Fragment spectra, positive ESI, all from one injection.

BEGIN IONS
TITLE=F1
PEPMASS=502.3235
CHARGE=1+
272.161 10 C12H22N3O4+
258.108 13 C10H16N3O5+
254.150 12 C12H20N3O3+
201.123 23 C9H17N2O3+
199.180 9 C11H23N2O+
173.129 26 C8H17N2O2+
171.113 17 C8H15N2O2+
143.118 24 C7H15N2O+
132.102 10 C6H14NO2+
86.097 100 C5H12N+
END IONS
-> Likely formula C23H43N5O7 ([M+H]+, ion C23H44N5O7+). Confidence 0.81. Retention 4.3 min.

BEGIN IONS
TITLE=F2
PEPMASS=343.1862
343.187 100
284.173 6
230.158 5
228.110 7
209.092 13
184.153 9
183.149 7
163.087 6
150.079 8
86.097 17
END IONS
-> Small ions: 86.097 C5H12N+. Possible markers: 86.097 (leucine or isoleucine immonium). Retention 4.4 min.

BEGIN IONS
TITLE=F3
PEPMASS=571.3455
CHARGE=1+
300.192 10 C14H26N3O4+
272.160 32 C12H22N3O4+
201.123 9 C9H17N2O3+
187.108 9 C8H15N2O3+
171.113 12 C8H15N2O2+
159.076 8 C6H11N2O3+
143.118 11 C7H15N2O+
129.102 8 C6H13N2O+
120.081 9 C8H10N+
86.097 100 C5H12N+
END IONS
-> Best ion formula, uncertain: C26H47N6O8+. This ion alone may not settle the call. Confidence 0.67. Retention 4.4 min.

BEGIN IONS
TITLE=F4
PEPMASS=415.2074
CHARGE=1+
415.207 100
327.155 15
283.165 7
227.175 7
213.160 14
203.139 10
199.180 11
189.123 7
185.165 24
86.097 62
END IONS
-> Formula candidates: C19H31N2O8+ (100% of fragment height). Under C19H31N2O8+: assigned ions: 327.155 C15H23N2O6+, 283.165 C14H23N2O4+, 227.175 C12H23N2O2+, 213.160 C11H21N2O2+, 203.139 C9H19N2O3+, 199.180 C11H23N2O+, 189.123 C8H17N2O3+, 185.165 C10H21N2O+, 86.097 C5H12N+. Neutral losses: C5H8O4 to 283.165. Retention 4.5 min.

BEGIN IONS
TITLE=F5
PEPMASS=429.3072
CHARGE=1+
231.170 17 C11H23N2O3+
229.155 53 C11H21N2O3+
227.175 13 C12H23N2O2+
203.139 13 C9H19N2O3+
199.180 19 C11H23N2O+
199.144 16 C10H19N2O2+
185.165 12 C10H21N2O+
173.128 16 C8H17N2O2+
171.149 22 C9H19N2O+
86.097 100 C5H12N+
END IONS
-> Likely formula C21H40N4O5 ([M+H]+, ion C21H41N4O5+). Confidence 0.90. Retention 4.5 min.

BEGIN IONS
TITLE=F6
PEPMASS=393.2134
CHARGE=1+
234.124 11 C12H16N3O2+
228.134 16 C10H18N3O3+
200.139 100 C9H18N3O2+
183.113 20 C9H15N2O2+
166.086 13 C9H12NO2+
155.118 26 C8H15N2O+
143.118 6 C7H15N2O+
141.102 15 C7H13N2O+
120.081 33 C8H10N+
86.097 99 C5H12N+
END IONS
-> [M+H]+ of C19H28N4O5; a weak lead is Asn-Ile-Phe, CCC(C)C(NC(=O)C(N)CC(N)=O)C(=O)NC(Cc1ccccc1)C(=O)O or something close to it. Likely class: Polypeptides. Confidence 0.52. Retention 4.5 min.
Candidates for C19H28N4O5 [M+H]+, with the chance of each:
- Asn-Ile-Phe, CCC(C)C(NC(=O)C(N)CC(N)=O)C(=O)NC(Cc1ccccc1)C(=O)O, p=10%
- Asn-Leu-Phe, CC(C)CC(NC(=O)C(N)CC(N)=O)C(=O)NC(Cc1ccccc1)C(=O)O, p=8%
- other, p=82%

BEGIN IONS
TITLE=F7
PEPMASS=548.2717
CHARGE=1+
286.176 100 C13H24N3O4+
249.160 12 C14H21N2O2+
211.144 53 C11H19N2O2+
189.124 17 C8H17N2O3+
183.149 89 C10H19N2O+
169.133 12 C9H17N2O+
136.076 21 C8H10NO+
120.081 54 C8H10N+
116.071 18 C5H10NO2+
86.097 85 C5H12N+
END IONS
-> Likely formula C26H37N5O8 ([M+H]+, ion C26H38N5O8+). Likely class: Polypeptides. Confidence 0.82. Retention 4.5 min.

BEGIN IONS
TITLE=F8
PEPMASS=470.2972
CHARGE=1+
242.150 37 C11H20N3O3+
229.155 99 C11H21N2O3+
226.119 22 C10H16N3O3+
197.129 25 C10H17N2O2+
187.108 31 C8H15N2O3+
183.149 28 C10H19N2O+
155.081 29 C7H11N2O2+
143.118 26 C7H15N2O+
86.097 100 C5H12N+
84.045 23 C4H6NO+
END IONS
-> [M+H]+ of C22H39N5O6; a weak lead is CCC(C)C(NC(=O)C1CCCN1C(=O)C(CCC(N)=O)NC(=O)C(N)CC(C)C)C(=O)O or something close to it. Confidence 0.51. Retention 4.5 min.

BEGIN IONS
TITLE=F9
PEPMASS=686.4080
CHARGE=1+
426.271 10
355.234 15
284.197 23 C14H26N3O3+
242.150 9 C11H20N3O3+
185.129 12 C9H17N2O2+
171.113 10 C8H15N2O2+
157.134 9 C8H17N2O+
148.061 9 C5H10NO4+
143.118 8 C7H15N2O+
86.097 100 C5H12N+
END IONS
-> Likely formula C31H55N7O10 ([M+H]+, ion C31H56N7O10+). Confidence 0.82. Retention 4.6 min.

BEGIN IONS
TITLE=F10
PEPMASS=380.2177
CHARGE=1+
249.123 8 C13H17N2O3+
221.128 42 C12H17N2O2+
215.139 21 C10H19N2O3+
187.144 100 C9H19N2O2+
166.086 9 C9H12NO2+
143.118 7 C7H15N2O+
142.123 9 C8H16NO+
120.081 29 C8H10N+
101.071 20 C4H9N2O+
86.097 37 C5H12N+
END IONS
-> Likely formula C19H29N3O5 ([M+H]+, ion C19H30N3O5+). Confidence 0.99. Retention 4.6 min.
Candidates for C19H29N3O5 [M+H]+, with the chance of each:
- Thr-Phe-Ile, CCC(C)C(NC(=O)C(Cc1ccccc1)NC(=O)C(N)C(C)O)C(=O)O, p=16%
- Thr-Phe-Leu, CC(C)CC(NC(=O)C(Cc1ccccc1)NC(=O)C(N)C(C)O)C(=O)O, p=5%
- other, p=79%

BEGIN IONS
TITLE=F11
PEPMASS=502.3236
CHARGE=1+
371.230 13 C17H31N4O5+
258.145 26 C11H20N3O4+
245.186 13 C12H25N2O3+
240.134 42 C11H18N3O3+
233.150 26 C10H21N2O4+
201.123 23 C9H17N2O3+
173.128 23 C8H17N2O2+
171.113 19 C8H15N2O2+
129.102 14 C6H13N2O+
86.097 100 C5H12N+
END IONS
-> Likely formula C23H43N5O7 ([M+H]+, ion C23H44N5O7+). Confidence 0.86. Retention 4.8 min.

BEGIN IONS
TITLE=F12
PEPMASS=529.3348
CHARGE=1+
285.159 36 C15H19N5O+•
245.113 100 C10H17N2O5+
228.134 24 C10H18N3O3+
214.119 12 C9H16N3O3+
212.143 56 C15H18N+
211.135 22 C15H17N+•
200.140 34 C9H18N3O2+
129.102 14 C6H13N2O+
120.081 12 C8H10N+
86.097 65 C5H12N+
END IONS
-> Best ion formula, uncertain: C24H45N6O7+. The call may need more than this one scan. Confidence 0.52. Retention 4.8 min.

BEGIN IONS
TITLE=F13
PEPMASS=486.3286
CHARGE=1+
284.197 17 C14H26N3O3+
242.150 14 C11H20N3O3+
227.175 12 C12H23N2O2+
213.146 19
212.143 14 C15H18N+
199.181 20 C11H23N2O+
171.113 14 C8H15N2O2+
157.134 13 C8H17N2O+
132.102 13 C6H14NO2+
86.097 100 C5H12N+
END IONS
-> Likely formula C23H43N5O6 ([M+H]+, ion C23H44N5O6+). Confidence 0.81. Retention 4.9 min.

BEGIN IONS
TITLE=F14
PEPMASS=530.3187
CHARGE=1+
300.155 40 C13H22N3O5+
286.140 15 C12H20N3O5+
229.118 20 C10H17N2O4+
201.123 27 C9H17N2O3+
183.113 14 C9H15N2O2+
171.113 51 C8H15N2O2+
143.118 83 C7H15N2O+
132.102 14 C6H14NO2+
102.055 17 C4H8NO2+
86.097 100 C5H12N+
END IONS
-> Likely formula C24H43N5O8 ([M+H]+, ion C24H44N5O8+). Confidence 0.82. Retention 4.9 min.

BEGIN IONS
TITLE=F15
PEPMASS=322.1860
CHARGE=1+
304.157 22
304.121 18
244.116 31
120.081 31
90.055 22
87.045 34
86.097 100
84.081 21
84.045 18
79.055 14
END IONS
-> Small ions: 120.081 C8H10N+, 90.055 C3H8NO2+, 87.045 C4H7O2+, 86.097 C5H12N+, 84.081 C5H10N+, 84.045 C4H6NO+, 79.055 C6H7+. Possible markers: 120.081 (phenylalanine immonium), 86.097 (leucine or isoleucine immonium), 84.081 (lysine or pipecolate immonium). Retention 4.9 min.

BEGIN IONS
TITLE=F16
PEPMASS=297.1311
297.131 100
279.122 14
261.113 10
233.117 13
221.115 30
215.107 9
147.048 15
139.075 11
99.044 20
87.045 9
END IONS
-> Small ions: 99.044 C5H7O2+. Retention 4.9 min.

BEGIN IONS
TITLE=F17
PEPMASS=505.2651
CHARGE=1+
263.139 100 C14H19N2O3+
243.133 11 C11H19N2O4+
229.155 15 C11H21N2O3+
227.103 10 C10H15N2O4+
215.139 23 C10H19N2O3+
136.076 11 C8H10NO+
120.081 24 C8H10N+
116.071 11 C5H10NO2+
86.097 64 C5H12N+
84.045 8 C4H6NO+
END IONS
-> Likely formula C25H36N4O7 ([M+H]+, ion C25H37N4O7+). Confidence 0.77. Retention 4.9 min.

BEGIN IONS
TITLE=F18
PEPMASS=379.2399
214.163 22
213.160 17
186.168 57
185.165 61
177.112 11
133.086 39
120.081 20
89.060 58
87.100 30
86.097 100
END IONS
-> Small ions: 120.081 C8H10N+, 89.060 C4H9O2+, 86.097 C5H12N+. Possible markers: 120.081 (phenylalanine immonium), 89.060 (polyethylene glycol unit), 86.097 (leucine or isoleucine immonium). Retention 5.0 min.

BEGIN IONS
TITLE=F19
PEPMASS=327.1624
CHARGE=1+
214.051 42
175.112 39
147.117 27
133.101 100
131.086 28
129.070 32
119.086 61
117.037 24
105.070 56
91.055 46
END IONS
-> Small ions: 147.117 C11H15+, 129.070 C10H9+, 119.086 C9H11+, 105.070 C8H9+, 91.055 C7H7+. Possible markers: 91.055 (benzyl or tropylium). Retention 5.0 min.

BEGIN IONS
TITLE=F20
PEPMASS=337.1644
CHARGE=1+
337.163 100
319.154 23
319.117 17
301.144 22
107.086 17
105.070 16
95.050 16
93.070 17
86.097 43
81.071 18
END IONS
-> Neutral losses: H2O to 319.154, 2 H2O to 301.144. Small ions: 107.086 C8H11+, 105.070 C8H9+, 95.050 C6H7O+, 93.070 C7H9+, 86.097 C5H12N+, 81.071 C6H9+. Possible markers: 86.097 (leucine or isoleucine immonium). Retention 5.0 min.

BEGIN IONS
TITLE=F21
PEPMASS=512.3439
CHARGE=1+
284.197 57 C14H26N3O3+
229.155 43 C11H21N2O3+
211.144 25 C11H19N2O2+
185.129 22 C9H17N2O2+
183.149 29 C10H19N2O+
171.113 41 C8H15N2O2+
169.097 32 C8H13N2O2+
157.133 20 C8H17N2O+
143.118 30 C7H15N2O+
86.097 100 C5H12N+
END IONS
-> Best ion formula, uncertain: C25H46N5O6+. This scan alone may not settle the call. Confidence 0.79. Retention 5.0 min.

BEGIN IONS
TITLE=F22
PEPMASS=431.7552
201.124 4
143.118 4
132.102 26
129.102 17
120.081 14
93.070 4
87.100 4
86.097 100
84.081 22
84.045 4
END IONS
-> Small ions: 132.102 C6H14NO2+, 129.102 C6H13N2O+, 120.081 C8H10N+, 86.097 C5H12N+, 84.081 C5H10N+. Possible markers: 86.097 (leucine or isoleucine immonium), 84.081 (lysine or pipecolate immonium). Retention 5.0 min.

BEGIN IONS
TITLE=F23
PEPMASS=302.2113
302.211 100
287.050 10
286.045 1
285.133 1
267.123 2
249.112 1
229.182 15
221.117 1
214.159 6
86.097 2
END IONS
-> Small ions: 86.097 C5H12N+. Retention 5.1 min.

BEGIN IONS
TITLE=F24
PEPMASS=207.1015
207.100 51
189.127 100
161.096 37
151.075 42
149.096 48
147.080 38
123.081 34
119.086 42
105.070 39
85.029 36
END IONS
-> Neutral losses: CH2O2 to 161.096, C2H4O2 to 147.080. Small ions: 149.096 C10H13O+, 123.081 C8H11O+, 119.086 C9H11+, 105.070 C8H9+, 85.029 C4H5O2+. Retention 5.2 min.

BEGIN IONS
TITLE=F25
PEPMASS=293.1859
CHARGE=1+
293.182 5
275.128 4
180.102 75 C10H14NO2+
163.075 3
120.081 48 C8H10N+
86.097 100 C5H12N+
END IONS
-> [M+H]+ of C16H24N2O3; a weak lead is COC(=O)C(Cc1ccccc1)NC(=O)C(N)CC(C)C or something close to it. Likely class: Carboxylic acids and derivatives. Confidence 0.69. Retention 5.2 min.
Candidates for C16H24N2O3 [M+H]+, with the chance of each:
- COC(=O)C(Cc1ccccc1)NC(=O)C(N)CC(C)C, p=69%
- other, p=31%

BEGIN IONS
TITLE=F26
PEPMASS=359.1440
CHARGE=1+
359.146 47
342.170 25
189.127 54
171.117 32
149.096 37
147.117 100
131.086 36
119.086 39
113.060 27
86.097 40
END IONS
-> Formula candidates: C15H23N2O8+ (88% of fragment height). Small ions: 171.117 C13H15+, 149.096 C10H13O+, 147.117 C11H15+, 119.086 C9H11+, 113.060 C6H9O2+, 86.097 C5H12N+. Possible markers: 86.097 (leucine or isoleucine immonium). Retention 5.3 min.

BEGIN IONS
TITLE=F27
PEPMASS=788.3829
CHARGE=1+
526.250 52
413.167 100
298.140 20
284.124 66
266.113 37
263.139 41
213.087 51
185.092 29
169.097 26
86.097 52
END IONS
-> Small ions: 169.097 C8H13N2O2+, 86.097 C5H12N+. Possible markers: 86.097 (leucine or isoleucine immonium). Retention 5.3 min.

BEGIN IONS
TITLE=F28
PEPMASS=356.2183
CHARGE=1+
339.143 8
321.133 12
275.128 6
243.170 32 C12H23N2O3+
211.144 6 C11H19N2O2+
197.128 32 C10H17N2O2+
183.149 6 C10H19N2O+
132.102 56 C6H14NO2+
86.097 100 C5H12N+
84.045 11 C4H6NO+
END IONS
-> Best ion formula, uncertain: C17H30N3O5+. Confidence 0.56. Retention 5.3 min.

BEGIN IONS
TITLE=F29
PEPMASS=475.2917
263.139 95 C14H19N2O3+
229.155 29 C11H21N2O3+
217.135 24
211.144 27 C11H19N2O2+
197.129 25 C10H17N2O2+
185.165 29 C10H21N2O+
183.149 32 C10H19N2O+
169.134 38 C9H17N2O+
120.081 57 C8H10N+
86.097 100 C5H12N+
END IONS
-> Best ion formula, uncertain: C25H39N4O5+. Confidence 0.59. Retention 5.3 min.

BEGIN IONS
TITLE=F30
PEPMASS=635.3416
458.240 18
373.151 19
316.129 16 C16H18N3O4+
288.134 15 C15H18N3O3+
259.108 49 C14H15N2O3+
249.123 18 C13H17N2O3+
231.113 26 C13H15N2O2+
143.118 18 C7H15N2O+
120.081 31 C8H10N+
86.097 100 C5H12N+
END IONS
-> Likely formula C30H46N6O9 ([M+H]+, ion C30H47N6O9+). Confidence 0.78. Retention 5.4 min.

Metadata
Source given for the study: environmental samples
MS platform: Q Exactive
Study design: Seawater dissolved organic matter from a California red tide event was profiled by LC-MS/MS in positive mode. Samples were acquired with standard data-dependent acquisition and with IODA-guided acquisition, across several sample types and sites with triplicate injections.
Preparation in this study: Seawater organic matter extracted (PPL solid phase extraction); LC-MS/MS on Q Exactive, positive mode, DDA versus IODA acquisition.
Method: IODA acquisition, positive mode
Material: seawater dissolved organic matter
Data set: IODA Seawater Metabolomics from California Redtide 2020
Keywords: DOM, Redtide, California, IODA, DDA, LC-MS/MS
MassIVE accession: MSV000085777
